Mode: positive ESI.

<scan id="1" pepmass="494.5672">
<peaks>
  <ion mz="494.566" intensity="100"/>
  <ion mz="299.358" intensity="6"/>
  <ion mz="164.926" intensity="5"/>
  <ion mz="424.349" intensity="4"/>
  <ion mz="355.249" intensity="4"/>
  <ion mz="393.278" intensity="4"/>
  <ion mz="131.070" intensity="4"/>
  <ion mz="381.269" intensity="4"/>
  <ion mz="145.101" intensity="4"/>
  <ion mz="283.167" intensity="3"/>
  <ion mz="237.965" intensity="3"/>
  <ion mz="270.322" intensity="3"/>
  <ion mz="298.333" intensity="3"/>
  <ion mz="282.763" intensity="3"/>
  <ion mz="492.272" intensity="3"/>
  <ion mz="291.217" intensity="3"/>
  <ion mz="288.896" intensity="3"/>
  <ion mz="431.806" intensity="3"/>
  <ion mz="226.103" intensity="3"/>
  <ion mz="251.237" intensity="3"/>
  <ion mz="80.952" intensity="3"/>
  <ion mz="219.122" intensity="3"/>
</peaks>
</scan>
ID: Ion formula probably C34H72N+. A better scan would help confirm this. Retention 472 s.

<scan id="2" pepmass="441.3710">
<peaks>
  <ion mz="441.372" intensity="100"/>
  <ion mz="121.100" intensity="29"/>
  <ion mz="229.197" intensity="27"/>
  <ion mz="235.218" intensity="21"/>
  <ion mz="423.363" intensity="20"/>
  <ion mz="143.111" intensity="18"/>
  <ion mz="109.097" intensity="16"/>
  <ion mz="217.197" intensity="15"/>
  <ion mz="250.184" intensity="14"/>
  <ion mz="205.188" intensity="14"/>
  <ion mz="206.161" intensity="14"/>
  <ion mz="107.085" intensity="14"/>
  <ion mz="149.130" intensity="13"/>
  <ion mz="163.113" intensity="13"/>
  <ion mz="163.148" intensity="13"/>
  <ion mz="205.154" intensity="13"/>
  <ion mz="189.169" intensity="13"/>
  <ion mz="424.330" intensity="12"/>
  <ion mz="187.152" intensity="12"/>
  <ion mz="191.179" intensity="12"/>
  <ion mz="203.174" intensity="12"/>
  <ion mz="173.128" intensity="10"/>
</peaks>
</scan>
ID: Ion formula C30H49O2+; adduct and structure open. Retention 472 s.

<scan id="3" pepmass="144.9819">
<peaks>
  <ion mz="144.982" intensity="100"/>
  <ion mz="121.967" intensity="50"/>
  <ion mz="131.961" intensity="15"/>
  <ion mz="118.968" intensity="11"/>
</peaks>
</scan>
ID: Ion formula probably C5H2N2NaS+. A better scan would help confirm this. Retention 473 s.

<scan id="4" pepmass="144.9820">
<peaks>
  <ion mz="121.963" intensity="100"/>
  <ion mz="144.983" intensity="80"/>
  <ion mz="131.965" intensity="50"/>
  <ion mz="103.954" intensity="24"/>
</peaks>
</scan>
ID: Reads as inorganic or metal-containing ion. Confidence 0.80. Retention 478 s.

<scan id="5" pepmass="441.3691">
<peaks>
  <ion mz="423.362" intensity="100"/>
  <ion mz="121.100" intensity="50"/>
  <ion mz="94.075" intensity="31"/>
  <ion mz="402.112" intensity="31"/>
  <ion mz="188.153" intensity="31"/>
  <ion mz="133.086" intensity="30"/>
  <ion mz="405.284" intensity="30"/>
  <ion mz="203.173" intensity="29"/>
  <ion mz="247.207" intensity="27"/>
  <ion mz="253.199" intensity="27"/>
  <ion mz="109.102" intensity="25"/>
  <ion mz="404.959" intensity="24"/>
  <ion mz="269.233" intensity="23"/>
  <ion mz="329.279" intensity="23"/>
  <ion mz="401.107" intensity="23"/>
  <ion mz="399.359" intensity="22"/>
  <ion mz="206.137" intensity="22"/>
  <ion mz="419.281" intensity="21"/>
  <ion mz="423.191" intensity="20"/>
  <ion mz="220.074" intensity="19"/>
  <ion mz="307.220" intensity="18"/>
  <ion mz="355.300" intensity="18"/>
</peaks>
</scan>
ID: Losses from the precursor: C2H2O to 399.359. Small ions: 109.102 C8H13+. No formula scored well. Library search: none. Retention 479 s.

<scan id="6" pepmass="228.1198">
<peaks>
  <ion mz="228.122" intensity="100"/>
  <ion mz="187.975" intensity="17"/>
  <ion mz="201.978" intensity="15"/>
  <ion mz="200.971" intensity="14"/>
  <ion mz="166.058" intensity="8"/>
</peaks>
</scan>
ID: Ion formula C9H19NNaO4+; adduct and structure open. Another ion of the same compound would help confirm this. Retention 481 s.

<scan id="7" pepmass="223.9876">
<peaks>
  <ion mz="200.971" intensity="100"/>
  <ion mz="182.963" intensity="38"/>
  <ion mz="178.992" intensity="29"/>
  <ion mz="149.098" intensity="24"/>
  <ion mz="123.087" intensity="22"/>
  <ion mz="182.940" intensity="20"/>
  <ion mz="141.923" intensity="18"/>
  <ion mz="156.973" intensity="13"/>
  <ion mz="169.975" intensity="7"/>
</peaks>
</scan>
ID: Reads as inorganic or metal-containing ion. A better scan would help confirm this. Confidence 0.76. Retention 482 s.

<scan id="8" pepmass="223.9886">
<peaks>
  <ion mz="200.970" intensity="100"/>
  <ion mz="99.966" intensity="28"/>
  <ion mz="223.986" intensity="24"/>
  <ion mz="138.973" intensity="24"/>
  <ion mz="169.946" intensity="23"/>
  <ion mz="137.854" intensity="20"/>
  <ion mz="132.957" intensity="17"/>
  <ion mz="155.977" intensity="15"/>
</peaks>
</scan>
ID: Reads as inorganic or metal-containing ion. A better scan would help confirm this. Confidence 0.77. Retention 485 s.

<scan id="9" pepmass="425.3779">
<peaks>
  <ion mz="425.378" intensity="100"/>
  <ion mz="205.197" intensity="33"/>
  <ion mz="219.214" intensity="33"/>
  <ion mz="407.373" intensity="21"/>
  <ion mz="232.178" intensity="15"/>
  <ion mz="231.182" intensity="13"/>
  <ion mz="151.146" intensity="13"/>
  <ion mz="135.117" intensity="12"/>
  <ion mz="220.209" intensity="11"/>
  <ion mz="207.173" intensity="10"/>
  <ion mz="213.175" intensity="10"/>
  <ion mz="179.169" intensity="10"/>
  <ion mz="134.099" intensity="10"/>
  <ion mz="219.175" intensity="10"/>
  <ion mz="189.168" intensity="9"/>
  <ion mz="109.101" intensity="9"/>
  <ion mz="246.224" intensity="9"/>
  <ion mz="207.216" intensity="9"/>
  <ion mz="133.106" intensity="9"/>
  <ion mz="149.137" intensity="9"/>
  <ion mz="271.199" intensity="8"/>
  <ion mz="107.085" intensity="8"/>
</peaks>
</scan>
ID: Ion formula probably C30H49O+. Retention 485 s.

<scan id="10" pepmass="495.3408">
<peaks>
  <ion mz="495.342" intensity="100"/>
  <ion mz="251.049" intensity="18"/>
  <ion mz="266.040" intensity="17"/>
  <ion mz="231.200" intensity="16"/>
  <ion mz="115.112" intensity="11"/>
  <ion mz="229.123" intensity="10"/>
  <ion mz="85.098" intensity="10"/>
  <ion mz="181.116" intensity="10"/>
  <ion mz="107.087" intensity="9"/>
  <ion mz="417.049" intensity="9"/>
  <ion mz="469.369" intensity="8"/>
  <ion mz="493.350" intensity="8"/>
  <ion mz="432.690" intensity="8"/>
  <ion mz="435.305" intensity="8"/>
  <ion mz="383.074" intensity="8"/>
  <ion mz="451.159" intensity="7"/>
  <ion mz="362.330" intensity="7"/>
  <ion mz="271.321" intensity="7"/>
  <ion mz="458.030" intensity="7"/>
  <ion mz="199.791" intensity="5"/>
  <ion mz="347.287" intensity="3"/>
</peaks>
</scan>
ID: Ion formula probably C30H48NaO4+. Another ion of the same compound would help confirm this. Retention 488 s.

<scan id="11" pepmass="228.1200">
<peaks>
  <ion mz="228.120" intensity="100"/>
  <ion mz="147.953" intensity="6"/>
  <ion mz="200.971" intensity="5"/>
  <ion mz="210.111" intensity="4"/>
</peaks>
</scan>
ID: Ion formula C9H19NNaO4+; adduct and structure open. Another ion of the same compound would help confirm this. Retention 492 s.

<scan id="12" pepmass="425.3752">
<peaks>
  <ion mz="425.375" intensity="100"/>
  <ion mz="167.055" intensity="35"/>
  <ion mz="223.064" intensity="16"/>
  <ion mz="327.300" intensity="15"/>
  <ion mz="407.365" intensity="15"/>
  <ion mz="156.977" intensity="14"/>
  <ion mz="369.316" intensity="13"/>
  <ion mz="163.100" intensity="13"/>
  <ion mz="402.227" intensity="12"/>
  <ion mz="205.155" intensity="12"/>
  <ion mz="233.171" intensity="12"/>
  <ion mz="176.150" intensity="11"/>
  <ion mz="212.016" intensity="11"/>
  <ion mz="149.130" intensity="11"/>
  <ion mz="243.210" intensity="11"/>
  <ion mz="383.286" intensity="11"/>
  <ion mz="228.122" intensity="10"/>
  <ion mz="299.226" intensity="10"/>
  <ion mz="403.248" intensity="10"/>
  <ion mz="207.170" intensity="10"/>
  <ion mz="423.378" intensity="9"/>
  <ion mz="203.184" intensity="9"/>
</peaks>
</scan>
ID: Ion formula probably C30H49O+. A better scan would help confirm this. Much of the strong signal is not assigned to this ion. Retention 493 s.

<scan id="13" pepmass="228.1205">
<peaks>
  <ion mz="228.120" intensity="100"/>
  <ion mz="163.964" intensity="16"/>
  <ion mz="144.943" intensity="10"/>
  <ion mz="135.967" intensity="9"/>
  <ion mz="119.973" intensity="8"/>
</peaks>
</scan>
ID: Ion formula C9H19NNaO4+; adduct and structure open. Another ion of the same compound would help confirm this. Retention 494 s.

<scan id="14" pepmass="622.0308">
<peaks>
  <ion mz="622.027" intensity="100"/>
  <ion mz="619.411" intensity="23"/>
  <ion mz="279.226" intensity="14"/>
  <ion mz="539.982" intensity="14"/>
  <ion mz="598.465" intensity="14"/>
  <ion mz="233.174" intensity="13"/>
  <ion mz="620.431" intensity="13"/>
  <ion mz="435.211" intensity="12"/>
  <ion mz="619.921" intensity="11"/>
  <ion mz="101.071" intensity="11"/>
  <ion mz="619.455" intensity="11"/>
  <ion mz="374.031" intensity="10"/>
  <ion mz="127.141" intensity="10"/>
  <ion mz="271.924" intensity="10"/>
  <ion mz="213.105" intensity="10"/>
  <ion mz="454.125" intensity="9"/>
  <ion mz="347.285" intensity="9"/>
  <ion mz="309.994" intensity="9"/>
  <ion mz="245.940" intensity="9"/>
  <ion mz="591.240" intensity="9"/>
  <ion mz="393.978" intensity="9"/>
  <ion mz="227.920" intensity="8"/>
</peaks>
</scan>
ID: Small ions: 101.071 C4H9N2O+. No formula scored well. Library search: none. Retention 498 s.

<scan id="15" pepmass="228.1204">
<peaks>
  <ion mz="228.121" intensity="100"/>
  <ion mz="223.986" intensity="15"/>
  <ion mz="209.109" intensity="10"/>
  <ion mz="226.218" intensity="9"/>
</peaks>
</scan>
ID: Ion formula C9H19NNaO4+; adduct and structure open. Another ion of the same compound would help confirm this. Retention 502 s.

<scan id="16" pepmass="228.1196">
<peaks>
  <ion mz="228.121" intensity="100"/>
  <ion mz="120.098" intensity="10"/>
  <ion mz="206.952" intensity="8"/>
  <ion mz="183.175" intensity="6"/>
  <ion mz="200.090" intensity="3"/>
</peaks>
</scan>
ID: Ion formula probably C9H19NNaO4+. Another ion of the same compound would help confirm this. Retention 505 s.

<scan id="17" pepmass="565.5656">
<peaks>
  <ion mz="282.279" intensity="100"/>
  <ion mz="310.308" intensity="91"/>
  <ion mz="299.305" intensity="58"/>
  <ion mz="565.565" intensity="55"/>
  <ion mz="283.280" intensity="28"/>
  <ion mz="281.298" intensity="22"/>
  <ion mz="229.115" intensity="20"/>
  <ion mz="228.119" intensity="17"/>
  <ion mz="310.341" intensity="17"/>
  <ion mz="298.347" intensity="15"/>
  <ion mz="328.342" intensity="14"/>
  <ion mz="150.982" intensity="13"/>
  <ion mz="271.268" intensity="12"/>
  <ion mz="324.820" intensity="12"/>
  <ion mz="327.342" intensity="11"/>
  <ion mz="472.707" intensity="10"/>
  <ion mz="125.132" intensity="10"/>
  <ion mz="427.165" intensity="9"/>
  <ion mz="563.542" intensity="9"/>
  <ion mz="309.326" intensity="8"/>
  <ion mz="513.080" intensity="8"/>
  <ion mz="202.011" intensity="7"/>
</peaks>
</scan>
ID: Ion formula probably C36H73N2O2+. Confidence 0.58. Retention 505 s.
Ranked candidates for C36H72N2O2 [M+H]+: 0.29 N-[2-(hexadecanoylamino)ethyl]octadecanamide, CCCCCCCCCCCCCCCCCC(=O)NCCNC(=O)CCCCCCCCCCCCCCC; 0.04 N-[4-(hexadecanoylamino)butyl]hexadecanamide, CCCCCCCCCCCCCCCC(=O)NCCCCNC(=O)CCCCCCCCCCCCCCC; 0.67 something else
Annotated peaks: 565.565 C36H73N2O2+ (precursor); 310.308 C20H40NO+; 309.326 C20H41N2+; 299.305 C18H39N2O+; 298.347 C20H44N+; 282.279 C18H36NO+; 281.298 C18H37N2+; 125.132 C9H17+

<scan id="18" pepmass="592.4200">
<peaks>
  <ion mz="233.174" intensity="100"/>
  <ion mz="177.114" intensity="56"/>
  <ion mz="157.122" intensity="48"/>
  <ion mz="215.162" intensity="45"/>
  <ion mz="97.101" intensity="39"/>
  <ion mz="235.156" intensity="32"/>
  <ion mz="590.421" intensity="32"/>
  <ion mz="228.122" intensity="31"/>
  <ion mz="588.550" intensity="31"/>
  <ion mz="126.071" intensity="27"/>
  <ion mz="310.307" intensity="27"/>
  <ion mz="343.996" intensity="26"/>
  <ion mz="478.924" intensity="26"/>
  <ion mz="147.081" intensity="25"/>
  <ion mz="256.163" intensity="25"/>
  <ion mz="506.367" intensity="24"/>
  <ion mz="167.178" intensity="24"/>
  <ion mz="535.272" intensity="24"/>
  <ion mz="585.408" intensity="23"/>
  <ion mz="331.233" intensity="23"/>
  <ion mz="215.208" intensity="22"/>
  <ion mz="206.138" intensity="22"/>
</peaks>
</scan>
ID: Small ions: 167.178 C12H23+, 97.101 C7H13+. Tentative formulas, best first: C34H58NO7+ (64% of fragment height). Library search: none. Retention 506 s.

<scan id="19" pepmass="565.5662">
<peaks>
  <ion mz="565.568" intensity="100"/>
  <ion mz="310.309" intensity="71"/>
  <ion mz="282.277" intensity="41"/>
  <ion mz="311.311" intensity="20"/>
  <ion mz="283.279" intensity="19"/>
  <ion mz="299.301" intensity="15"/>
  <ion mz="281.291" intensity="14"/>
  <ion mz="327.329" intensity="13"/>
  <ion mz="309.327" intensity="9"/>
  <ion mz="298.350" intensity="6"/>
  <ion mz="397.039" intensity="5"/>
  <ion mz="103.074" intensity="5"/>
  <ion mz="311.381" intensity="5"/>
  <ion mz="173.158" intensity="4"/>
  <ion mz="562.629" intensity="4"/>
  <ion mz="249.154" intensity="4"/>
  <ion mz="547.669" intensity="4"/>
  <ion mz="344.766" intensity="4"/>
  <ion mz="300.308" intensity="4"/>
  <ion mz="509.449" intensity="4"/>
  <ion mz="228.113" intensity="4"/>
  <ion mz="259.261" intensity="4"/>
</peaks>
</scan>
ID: Tentatively N-[2-(hexadecanoylamino)ethyl]octadecanamide, CCCCCCCCCCCCCCCCCC(=O)NCCNC(=O)CCCCCCCCCCCCCCC or a related isomer (C36H72N2O2, [M+H]+). A better scan would help confirm this. Confidence 0.69. Retention 507 s.
Ranked candidates for C36H72N2O2 [M+H]+: 0.69 N-[2-(hexadecanoylamino)ethyl]octadecanamide, CCCCCCCCCCCCCCCCCC(=O)NCCNC(=O)CCCCCCCCCCCCCCC; 0.31 something else
Annotated peaks: 565.568 C36H73N2O2+ (precursor); 327.329 C21H43O2+; 310.309 C20H40NO+; 309.327 C20H41N2+; 298.350 C20H44N+; 282.277 C18H36NO+; 259.261 C16H35O2+; 103.074 C5H11O2+

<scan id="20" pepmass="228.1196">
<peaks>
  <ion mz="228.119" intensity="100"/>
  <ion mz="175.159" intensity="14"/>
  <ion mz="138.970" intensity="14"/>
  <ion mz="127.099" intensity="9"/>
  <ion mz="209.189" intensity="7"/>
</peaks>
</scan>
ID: Ion formula C9H19NNaO4+; adduct and structure open. Another ion of the same compound would help confirm this. Retention 509 s.

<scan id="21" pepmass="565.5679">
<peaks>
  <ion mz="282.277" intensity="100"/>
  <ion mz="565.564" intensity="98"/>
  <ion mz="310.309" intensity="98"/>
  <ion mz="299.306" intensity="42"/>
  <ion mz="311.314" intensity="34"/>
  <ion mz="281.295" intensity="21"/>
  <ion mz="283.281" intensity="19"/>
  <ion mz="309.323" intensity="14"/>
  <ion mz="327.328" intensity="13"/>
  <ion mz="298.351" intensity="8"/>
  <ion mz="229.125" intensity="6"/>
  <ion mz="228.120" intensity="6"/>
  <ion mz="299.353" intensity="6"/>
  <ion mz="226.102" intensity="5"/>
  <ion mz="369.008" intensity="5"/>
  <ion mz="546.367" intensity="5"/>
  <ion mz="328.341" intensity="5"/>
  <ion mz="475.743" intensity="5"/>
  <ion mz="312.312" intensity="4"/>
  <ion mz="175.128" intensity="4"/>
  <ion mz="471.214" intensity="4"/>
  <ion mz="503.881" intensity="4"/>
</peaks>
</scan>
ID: Likely N-[2-(hexadecanoylamino)ethyl]octadecanamide, CCCCCCCCCCCCCCCCCC(=O)NCCNC(=O)CCCCCCCCCCCCCCC or a close isomer (C36H72N2O2, [M+H]+). Confidence 0.70. Retention 509 s.
Ranked candidates for C36H72N2O2 [M+H]+: 0.70 N-[2-(hexadecanoylamino)ethyl]octadecanamide, CCCCCCCCCCCCCCCCCC(=O)NCCNC(=O)CCCCCCCCCCCCCCC; 0.30 something else
Annotated peaks: 565.564 C36H73N2O2+ (precursor); 327.328 C21H43O2+; 310.309 C20H40NO+; 309.323 C20H41N2+; 299.306 C18H39N2O+; 282.277 C18H36NO+; 281.295 C18H37N2+

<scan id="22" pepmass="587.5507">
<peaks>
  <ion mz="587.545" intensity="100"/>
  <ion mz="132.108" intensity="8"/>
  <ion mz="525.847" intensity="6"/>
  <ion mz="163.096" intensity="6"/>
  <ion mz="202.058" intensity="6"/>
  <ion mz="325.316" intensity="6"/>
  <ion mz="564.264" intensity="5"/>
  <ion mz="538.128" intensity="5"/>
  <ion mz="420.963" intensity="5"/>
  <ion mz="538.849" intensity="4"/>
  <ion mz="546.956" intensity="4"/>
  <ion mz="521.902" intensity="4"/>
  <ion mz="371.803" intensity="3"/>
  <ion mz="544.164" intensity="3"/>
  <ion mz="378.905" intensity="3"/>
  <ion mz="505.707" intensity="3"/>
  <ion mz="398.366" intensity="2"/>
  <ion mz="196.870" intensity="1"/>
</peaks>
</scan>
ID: Ion formula C36H72N2NaO2+; adduct and structure open. Another ion of the same compound would help confirm this. Retention 515 s.

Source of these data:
Organism: Homo sapiens
Acquired on: maXis
Preparation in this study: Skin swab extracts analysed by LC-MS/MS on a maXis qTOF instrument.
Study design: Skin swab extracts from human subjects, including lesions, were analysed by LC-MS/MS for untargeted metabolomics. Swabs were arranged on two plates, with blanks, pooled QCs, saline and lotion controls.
Material: skin swab extract
Project: skin swabs
MassIVE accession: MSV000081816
